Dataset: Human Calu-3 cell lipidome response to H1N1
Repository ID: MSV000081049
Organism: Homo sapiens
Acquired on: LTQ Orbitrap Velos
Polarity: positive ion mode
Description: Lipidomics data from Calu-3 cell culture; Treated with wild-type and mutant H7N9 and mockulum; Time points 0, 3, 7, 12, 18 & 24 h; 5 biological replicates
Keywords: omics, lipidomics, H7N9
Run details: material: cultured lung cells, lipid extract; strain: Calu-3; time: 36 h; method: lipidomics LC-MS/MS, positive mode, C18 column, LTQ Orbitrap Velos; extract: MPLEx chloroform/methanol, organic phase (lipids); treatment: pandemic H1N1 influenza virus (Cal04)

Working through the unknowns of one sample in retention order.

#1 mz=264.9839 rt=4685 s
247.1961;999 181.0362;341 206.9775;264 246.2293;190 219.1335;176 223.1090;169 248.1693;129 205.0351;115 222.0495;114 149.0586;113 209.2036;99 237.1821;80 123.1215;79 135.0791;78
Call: Likely inorganic or metal-containing ion. This scan alone may not settle the call. Confidence 0.78.

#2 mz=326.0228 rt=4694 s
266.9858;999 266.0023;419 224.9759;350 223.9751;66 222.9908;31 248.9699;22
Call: Likely inorganic or metal-containing ion. Confidence 0.80.

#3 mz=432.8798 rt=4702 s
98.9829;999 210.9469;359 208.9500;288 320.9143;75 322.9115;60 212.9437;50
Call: Likely inorganic or metal-containing ion. Confidence 0.80.

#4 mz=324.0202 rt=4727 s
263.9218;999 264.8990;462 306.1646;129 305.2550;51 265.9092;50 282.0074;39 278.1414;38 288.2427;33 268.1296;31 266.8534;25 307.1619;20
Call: Likely inorganic or metal-containing ion. This scan alone may not settle the call. Confidence 0.78.

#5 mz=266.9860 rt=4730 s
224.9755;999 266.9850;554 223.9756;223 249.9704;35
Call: Likely inorganic or metal-containing ion. Confidence 0.80.

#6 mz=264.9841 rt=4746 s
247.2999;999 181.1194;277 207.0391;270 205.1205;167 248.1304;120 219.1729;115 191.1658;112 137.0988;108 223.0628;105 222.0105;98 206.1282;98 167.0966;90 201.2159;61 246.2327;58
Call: Likely inorganic or metal-containing ion. This scan alone may not settle the call. Confidence 0.78.

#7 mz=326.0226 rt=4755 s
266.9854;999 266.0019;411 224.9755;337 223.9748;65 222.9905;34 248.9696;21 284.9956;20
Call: Likely inorganic or metal-containing ion. Confidence 0.80.

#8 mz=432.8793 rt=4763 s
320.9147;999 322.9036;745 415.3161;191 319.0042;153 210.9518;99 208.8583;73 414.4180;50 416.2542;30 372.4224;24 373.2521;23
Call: Likely inorganic or metal-containing ion. This scan alone may not settle the call. Confidence 0.78.

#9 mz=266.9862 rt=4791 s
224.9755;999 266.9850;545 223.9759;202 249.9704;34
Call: Likely inorganic or metal-containing ion. Confidence 0.80.

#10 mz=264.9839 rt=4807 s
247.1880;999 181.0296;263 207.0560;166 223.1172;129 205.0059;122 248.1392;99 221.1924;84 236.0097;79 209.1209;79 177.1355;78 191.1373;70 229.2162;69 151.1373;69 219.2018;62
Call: Likely inorganic or metal-containing ion. This scan alone may not settle the call. Confidence 0.78.

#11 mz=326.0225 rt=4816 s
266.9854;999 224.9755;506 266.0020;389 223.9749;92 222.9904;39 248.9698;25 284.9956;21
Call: Likely inorganic or metal-containing ion. Confidence 0.80.

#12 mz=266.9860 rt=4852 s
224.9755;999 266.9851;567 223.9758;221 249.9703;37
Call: Likely inorganic or metal-containing ion. Confidence 0.80.

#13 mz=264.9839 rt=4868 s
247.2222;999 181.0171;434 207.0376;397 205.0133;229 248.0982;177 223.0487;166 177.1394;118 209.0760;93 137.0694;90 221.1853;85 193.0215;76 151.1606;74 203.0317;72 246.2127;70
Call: Likely inorganic or metal-containing ion. This scan alone may not settle the call. Confidence 0.78.

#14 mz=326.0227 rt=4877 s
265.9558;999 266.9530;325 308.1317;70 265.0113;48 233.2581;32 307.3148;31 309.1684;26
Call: Likely inorganic or metal-containing ion. This scan alone may not settle the call. Confidence 0.78.

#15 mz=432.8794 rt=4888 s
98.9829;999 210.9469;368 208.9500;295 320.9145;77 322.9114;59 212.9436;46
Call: Likely inorganic or metal-containing ion. Confidence 0.80.

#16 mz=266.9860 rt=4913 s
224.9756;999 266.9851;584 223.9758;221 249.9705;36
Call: Likely inorganic or metal-containing ion. Confidence 0.80.

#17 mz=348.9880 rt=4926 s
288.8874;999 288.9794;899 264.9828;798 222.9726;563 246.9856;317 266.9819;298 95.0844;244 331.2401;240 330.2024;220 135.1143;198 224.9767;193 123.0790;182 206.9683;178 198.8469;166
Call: Likely inorganic or metal-containing ion. Confidence 0.80.

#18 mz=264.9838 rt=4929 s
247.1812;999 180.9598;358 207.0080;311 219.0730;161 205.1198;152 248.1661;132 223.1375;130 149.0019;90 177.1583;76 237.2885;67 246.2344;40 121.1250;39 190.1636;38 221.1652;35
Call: Likely inorganic or metal-containing ion. This scan alone may not settle the call. Confidence 0.78.

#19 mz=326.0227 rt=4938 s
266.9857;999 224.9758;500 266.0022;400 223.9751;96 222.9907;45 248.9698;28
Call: Likely inorganic or metal-containing ion. Confidence 0.80.

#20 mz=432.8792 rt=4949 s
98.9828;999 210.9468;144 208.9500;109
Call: Likely inorganic or metal-containing ion. Confidence 0.80.

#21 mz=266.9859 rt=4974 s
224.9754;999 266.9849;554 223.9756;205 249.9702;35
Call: Likely inorganic or metal-containing ion. Confidence 0.80.

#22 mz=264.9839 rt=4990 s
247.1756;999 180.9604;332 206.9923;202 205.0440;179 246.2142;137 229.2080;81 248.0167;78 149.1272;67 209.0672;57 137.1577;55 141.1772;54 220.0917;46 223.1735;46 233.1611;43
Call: Likely inorganic or metal-containing ion. This scan alone may not settle the call. Confidence 0.78.

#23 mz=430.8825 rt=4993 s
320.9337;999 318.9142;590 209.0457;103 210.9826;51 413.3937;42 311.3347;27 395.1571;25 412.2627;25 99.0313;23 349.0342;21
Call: Likely inorganic or metal-containing ion. Confidence 0.80.

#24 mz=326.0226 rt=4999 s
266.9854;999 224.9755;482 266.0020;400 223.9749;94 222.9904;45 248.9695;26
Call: Likely inorganic or metal-containing ion. Confidence 0.80.

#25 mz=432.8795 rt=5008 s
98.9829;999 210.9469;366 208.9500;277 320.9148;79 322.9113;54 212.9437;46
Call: Likely inorganic or metal-containing ion. Confidence 0.80.

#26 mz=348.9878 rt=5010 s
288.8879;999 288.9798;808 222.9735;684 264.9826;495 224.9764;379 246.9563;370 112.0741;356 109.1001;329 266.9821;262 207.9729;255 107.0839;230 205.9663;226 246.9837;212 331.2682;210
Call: Likely inorganic or metal-containing ion. Confidence 0.80.

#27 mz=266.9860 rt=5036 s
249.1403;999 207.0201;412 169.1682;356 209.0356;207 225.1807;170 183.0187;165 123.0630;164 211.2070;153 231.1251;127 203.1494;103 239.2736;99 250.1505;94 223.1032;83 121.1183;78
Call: Likely inorganic or metal-containing ion. This scan alone may not settle the call. Confidence 0.78.

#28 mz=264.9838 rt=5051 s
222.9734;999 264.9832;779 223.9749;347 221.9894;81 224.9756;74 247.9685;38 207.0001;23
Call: Likely inorganic or metal-containing ion. Confidence 0.80.

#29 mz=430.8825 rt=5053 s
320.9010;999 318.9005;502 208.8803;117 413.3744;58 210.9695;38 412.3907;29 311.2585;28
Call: Likely inorganic or metal-containing ion. Confidence 0.80.
